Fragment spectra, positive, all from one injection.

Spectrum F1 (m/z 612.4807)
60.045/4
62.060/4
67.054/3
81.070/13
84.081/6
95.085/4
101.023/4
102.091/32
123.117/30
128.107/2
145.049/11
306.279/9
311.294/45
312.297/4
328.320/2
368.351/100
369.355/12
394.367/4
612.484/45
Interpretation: Best ion formula, uncertain: C35H66NO7+. Confidence 0.62. Elutes at 8.1 min.
Chance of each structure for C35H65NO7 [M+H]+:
  CCCCCCCCCCCCCCCCCC(=O)OCCN1C(C)(C)CC(OC(=O)CCC(=O)OCCO)CC1(C)C (in silico) 0.20
  other 0.80
Peak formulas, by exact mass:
  612.484 precursor
  394.367 C25H48NO2+
  368.351 C23H46NO2+
  311.294 C20H39O2+
  306.279 C20H36NO+
  145.049 C6H9O4+
  123.117 C9H15+
  102.091 C5H12NO+
  84.081 C5H10N+
  81.070 C6H9+

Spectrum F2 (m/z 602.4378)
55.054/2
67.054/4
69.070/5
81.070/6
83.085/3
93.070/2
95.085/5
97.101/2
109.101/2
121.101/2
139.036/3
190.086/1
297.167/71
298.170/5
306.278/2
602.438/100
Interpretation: Best ion formula, uncertain: C34H61NNaO6+. This ion alone may not settle the call. Confidence 0.85. Elutes at 8.1 min.
Peak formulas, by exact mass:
  602.438 precursor
  297.167 C14H26NaO5+
  95.085 C7H11+
  81.070 C6H9+
  69.070 C5H9+
  67.054 C5H7+

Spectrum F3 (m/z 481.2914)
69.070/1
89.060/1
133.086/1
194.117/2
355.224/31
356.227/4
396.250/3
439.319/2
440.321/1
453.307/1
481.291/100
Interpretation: C28H42NaO5+; most likely C28H42O5 as [M+Na]+. No structure assigned. Class: Prenol lipids. Confidence 0.82. Elutes at 8.1 min.
Chance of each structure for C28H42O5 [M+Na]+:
  Chaxine B, CC(C)C(C)C=CC(C)C1CCC2C(=CC(=O)OC3(C)CCC(O)CC3=O)C(=O)CCC21C 0.30
  CC(C)C(C)C=CC(C)C1CCC2C(=CC(=O)OC3CCC(C)(O)C(=O)C3)C(=O)CCC21C 0.05
  other 0.65
Peak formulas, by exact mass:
  481.291 precursor
  355.224 C21H32NaO3+

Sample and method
Organism or sample type: Alternaria
MS platform: Q Exactive
Study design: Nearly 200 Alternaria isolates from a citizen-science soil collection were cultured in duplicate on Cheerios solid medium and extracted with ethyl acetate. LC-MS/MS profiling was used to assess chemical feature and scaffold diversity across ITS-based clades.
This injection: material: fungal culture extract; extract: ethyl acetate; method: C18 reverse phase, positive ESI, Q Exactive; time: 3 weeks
Study: Chemical and Genetic Fungal Diversity
